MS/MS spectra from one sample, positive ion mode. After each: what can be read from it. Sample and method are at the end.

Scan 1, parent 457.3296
457.331 100 C29H45O4+ precursor
109.101 25 C8H13+
149.097 24 C10H13O+
81.070 9 C6H9+
95.086 9 C7H11+
121.101 9 C9H13+
159.117 8 C12H15+
267.046 7
147.116 7 C11H15+
295.949 6
178.155 6
93.070 6 C7H9+
105.069 6 C8H9+
287.200 6 C19H27O2+
173.133 6 C13H17+
69.070 6 C5H9+
84.035 5
Annotation?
Best ion formula, uncertain: C29H45O4+. A better scan would help confirm this. tR 355 s.

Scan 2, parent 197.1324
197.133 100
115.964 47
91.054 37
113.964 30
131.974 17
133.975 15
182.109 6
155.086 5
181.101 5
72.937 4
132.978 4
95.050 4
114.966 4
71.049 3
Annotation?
Best ion formula, uncertain: C15H17+. A better scan would help confirm this. tR 355 s.

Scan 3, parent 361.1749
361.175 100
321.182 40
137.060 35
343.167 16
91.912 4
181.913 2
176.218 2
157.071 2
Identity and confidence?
Ranked ion formulas (unconfirmed): C19H25N2O5+ (score 0.78, explains 71%). Top candidate: [M+H]+ of C19H24N2O5. Assuming C19H25N2O5+: assigned ions: 343.167 C19H23N2O4+, 137.060 C8H9O2+. tR 356 s.

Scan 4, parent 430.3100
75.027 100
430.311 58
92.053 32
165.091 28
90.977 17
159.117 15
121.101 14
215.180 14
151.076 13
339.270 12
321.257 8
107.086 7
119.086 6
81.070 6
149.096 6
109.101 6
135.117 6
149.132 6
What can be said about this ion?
Ranked ion formulas (unconfirmed): C22H44N3O3S+ (score 0.12, explains 91%). Fragments with one fitting formula: 159.117 C12H15+, 149.132 C11H17+, 149.096 C10H13O+, 135.117 C10H15+, 121.101 C9H13+, 119.086 C9H11+, 109.101 C8H13+, 107.086 C8H11+, 81.070 C6H9+. tR 357 s.

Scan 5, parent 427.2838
427.284 100 C27H39O4+ precursor
149.096 63 C10H13O+
81.070 4 C6H9+
109.101 4 C8H13+
107.085 4 C8H11+
95.085 4 C7H11+
409.312 3
What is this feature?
Best ion formula, uncertain: C27H39O4+. tR 357 s.

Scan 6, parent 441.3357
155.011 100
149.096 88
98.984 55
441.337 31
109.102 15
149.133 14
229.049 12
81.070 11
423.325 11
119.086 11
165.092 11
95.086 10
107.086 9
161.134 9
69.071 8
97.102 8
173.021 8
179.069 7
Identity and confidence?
Ion formula C29H45O3+; adduct and structure open. A better scan would help confirm this. tR 358 s.

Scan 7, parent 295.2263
295.225 100 C18H31O3+ precursor
277.216 80 C18H29O2+ (H2O lost)
90.977 71
93.070 27 C7H9+
158.964 25
95.086 23 C7H11+
107.085 15 C8H11+
71.086 14 C5H11+
121.101 12 C9H13+
151.112 12 C10H15O+
109.101 11 C8H13+
81.070 11 C6H9+
67.055 10 C5H7+
99.081 9 C6H11O+
161.132 7 C12H17+
215.144 7 C15H19O+ (C3H12O2 lost)
69.070 7 C5H9+
57.070 6 C4H9+
What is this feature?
Ion C18H31O3+, likely [M+H]+ of C18H30O3; structure open. tR 359 s.

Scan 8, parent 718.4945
199.169 100 C12H23O2+
89.060 22 C4H9O2+
133.086 10 C6H13O3+
200.173 6
Which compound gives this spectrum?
Tentatively CCCCCCCCCC(=O)OCCOCCOCCOCCOCCOCCOCCOCCOCCOCCOCCOCCO (C34H68O14, [M+NH4]+). Likely class: Fatty Acyls. tR 359 s.
Ranked candidates for C34H68O14 [M+NH4]+: CCCCCCCCCC(=O)OCCOCCOCCOCCOCCOCCOCCOCCOCCOCCOCCOCCO, p=62%; something else, p=38%

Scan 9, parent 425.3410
149.096 100 C10H13O+
90.977 34
425.342 17 C29H45O2+ precursor
109.101 15 C8H13+
252.269 14
220.935 11
253.272 10
91.913 10
270.280 9
189.127 8 C13H17O+
107.086 7 C8H11+
199.250 7
179.813 7
82.080 7
389.760 7
208.134 6
Best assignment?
Best ion formula, uncertain: C29H45O2+. A better scan would help confirm this. tR 362 s.

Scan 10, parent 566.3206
104.107 100 C5H14NO+
158.964 26
146.982 25 C2H5NaO4P+
86.097 24 C5H12N+
507.247 23 C25H41NaO7P+ (C3H9N lost)
90.976 8
205.932 5
500.593 5
402.917 5
299.831 5
547.833 5
91.913 5
101.871 5
173.122 4
Best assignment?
A weak lead: LPC 20:4, C28H50NO7P, [M+Na]+. Another ion of the same compound would help confirm this. tR 363 s.

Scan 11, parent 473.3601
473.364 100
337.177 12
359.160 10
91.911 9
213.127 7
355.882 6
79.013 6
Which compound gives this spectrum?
Best ion formula, uncertain: C30H49O4+. A better scan would help confirm this. tR 363 s.

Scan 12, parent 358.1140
133.032 100 C5H9O2S+
87.044 23 C4H7O2+
74.990 13 C2H3OS+
91.021 13 C3H7OS+
148.042 12 C5H10NO2S+
279.092 12 C14H17NO3S+•
163.076 10 C10H11O2+
88.022 6 C3H6NS+
358.116 5 C16H24NO4S2+ precursor
134.027 5 C4H8NO2S+
317.212 5
116.017 5 C4H6NOS+
What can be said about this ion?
Best ion formula, uncertain: C16H24NO4S2+. tR 367 s.

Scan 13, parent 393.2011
393.202 100 C20H29N2O6+ precursor
229.118 54 C10H17N2O4+
311.190 8
91.910 4
376.780 4
79.095 3
238.878 3
Which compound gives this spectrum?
Best ion formula, uncertain: C20H29N2O6+. A better scan would help confirm this. tR 369 s.

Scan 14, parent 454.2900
313.273 100 C19H37O3+
62.061 22 C2H8NO+
155.010 18 C3H8O5P+
95.086 9 C7H11+
57.070 8 C4H9+
109.101 8 C8H13+
71.086 5 C5H11+
376.158 5
135.117 5 C10H15+
150.049 5
121.101 5 C9H13+
203.203 5
What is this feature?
Likely the lipid LPE 16:0 (C21H44NO7P, [M+H]+). tR 369 s.

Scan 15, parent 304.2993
304.299 100 C21H38N+ precursor
91.054 60 C7H7+
212.237 28 C14H30N+ (C7H8 lost)
58.066 20 C3H8N+
Annotation?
[M]+ of C21H38N; probably Benzododecinium, CCCCCCCCCCCC[N+](C)(C)Cc1ccccc1 or a near isomer. Likely class: Benzene and substituted derivatives. tR 370 s.
Ranked candidates for C21H38N [M]+: Benzododecinium, CCCCCCCCCCCC[N+](C)(C)Cc1ccccc1, p=82%; something else, p=18%

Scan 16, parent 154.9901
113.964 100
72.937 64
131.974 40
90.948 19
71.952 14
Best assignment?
Reads as inorganic or metal-containing ion. tR 370 s.

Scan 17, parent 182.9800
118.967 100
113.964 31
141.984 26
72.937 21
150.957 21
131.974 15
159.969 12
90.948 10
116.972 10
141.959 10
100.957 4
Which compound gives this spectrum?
Reads as inorganic or metal-containing ion. tR 371 s.

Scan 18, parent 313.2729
313.273 100 C19H37O3+ precursor
185.096 76
57.070 68 C4H9+
71.086 45 C5H11+
95.085 38 C7H11+
85.101 33 C6H13+
81.070 30 C6H9+
109.101 27 C8H13+
57.034 23 C3H5O+
69.070 11 C5H9+
67.055 10 C5H7+
83.086 9 C6H11+
211.112 8
159.080 7
248.902 7
295.977 6
145.064 6
56.057 5
Best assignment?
Ion formula C19H37O3+; adduct and structure open. tR 373 s.

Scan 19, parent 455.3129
155.010 100
98.984 51
455.310 49 C27H44NaO4+ precursor
109.101 11 C8H13+
173.020 10 C8H6NaO3+
81.070 10 C6H9+
121.101 7 C9H13+
83.086 6 C6H11+
57.070 6 C4H9+
147.117 6 C11H15+
95.086 6 C7H11+
229.047 5 C11H10NaO4+
97.101 5 C7H13+
211.761 5
107.085 5 C8H11+
75.010 5
Best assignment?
Best ion formula, uncertain: C27H44NaO4+. A better scan would help confirm this. tR 373 s.

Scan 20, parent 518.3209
104.107 100 C5H14NO+
459.248 44 C21H41NaO7P+ (C3H9N lost)
86.097 10 C5H12N+
146.983 9 C2H5NaO4P+
329.963 7
317.065 7
115.035 7
224.967 7
159.006 7
227.921 7
160.167 6
79.887 6
76.068 6
76.000 5
72.965 5
Best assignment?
A weak lead: LPC 16:0, C24H50NO7P, [M+Na]+. tR 375 s.

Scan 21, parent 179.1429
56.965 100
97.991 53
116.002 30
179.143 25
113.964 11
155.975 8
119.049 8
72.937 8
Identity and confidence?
Ion formula C12H19O+; adduct and structure open. A better scan would help confirm this. Some main peaks are unassigned, so the spectrum may be mixed. tR 375 s.

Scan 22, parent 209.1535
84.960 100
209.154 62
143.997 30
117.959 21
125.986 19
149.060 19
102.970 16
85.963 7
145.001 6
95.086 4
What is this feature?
Ion formula C13H21O2+; adduct and structure open. A better scan would help confirm this. Some main peaks are unassigned, so the spectrum may be mixed. tR 376 s.

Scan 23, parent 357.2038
357.203 100 C20H30NaO4+ precursor
90.977 43
161.133 27 C12H17+
329.172 24 C18H26NaO4+ (C2H4 lost)
107.086 23 C8H11+
95.086 22 C7H11+
135.117 22 C10H15+
81.070 11 C6H9+
145.101 10 C11H13+
121.102 9 C9H13+
133.101 9 C10H13+
67.055 8 C5H7+
91.910 8
220.935 8
149.133 7 C11H17+
105.070 7 C8H9+
191.105 7 C10H16NaO2+
147.117 7 C11H15+
Which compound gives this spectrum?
Ion C20H30NaO4+, likely [M+Na]+ of C20H30O4; structure open. A better scan would help confirm this. tR 377 s.

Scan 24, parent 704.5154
89.060 100 C4H9O2+
133.087 32 C6H13O3+
85.102 13 C6H13+
71.086 12 C5H11+
57.070 9 C4H9+
117.091 8 C6H13O2+
177.113 8 C8H17O4+
564.402 8
149.168 8
87.044 7 C4H7O2+
232.235 7
267.055 7
370.856 7
73.065 7 C4H9O+
94.132 7
311.851 6
286.149 6 C10H24NO8+
Best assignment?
Tentatively CCCCCCCCCCOCCOCCOCCOCCOCCOCCOCCOCCOCCOCCOCCOCCO or a related isomer (C34H70O13, [M+NH4]+). Likely class: Organooxygen compounds. tR 377 s.
Ranked candidates for C34H70O13 [M+NH4]+: CCCCCCCCCCOCCOCCOCCOCCOCCOCCOCCOCCOCCOCCOCCOCCO, p=56%; something else, p=44%

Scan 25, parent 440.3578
89.060 100 C4H9O2+
133.086 49 C6H13O3+
85.101 24 C6H13+
71.086 23 C5H11+
57.070 18 C4H9+
177.112 14 C8H17O4+
423.331 13 C22H47O7+ (NH3 lost)
283.175 7 C12H27O7+
229.216 6 C14H29O2+
73.065 4 C4H9O+
What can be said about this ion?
Tentatively CCCCCCCCCCOCCOCCOCCOCCOCCOCCO or a related isomer (C22H46O7, [M+NH4]+). tR 377 s.
Ranked candidates for C22H46O7 [M+NH4]+: CCCCCCCCCCOCCOCCOCCOCCOCCOCCO, p=64%; CC(C)CCCCCCCOCCOCCOCCOCCOCCOCCO, p=6%; something else, p=30%

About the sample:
Species: Rattus norvegicus
Mass spectrometer: Q Exactive
Preparation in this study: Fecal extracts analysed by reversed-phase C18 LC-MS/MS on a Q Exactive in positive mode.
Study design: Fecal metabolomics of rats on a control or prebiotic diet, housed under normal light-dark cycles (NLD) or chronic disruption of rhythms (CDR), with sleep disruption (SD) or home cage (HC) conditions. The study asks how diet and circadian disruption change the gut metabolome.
Setting: chronic disruption of rhythms
Material: feces
Treatment: prebiotic diet
Dataset: ONR Primary - Rat - fecal
Keywords: ONR, Stool, metabolomics, sleep, GNPS
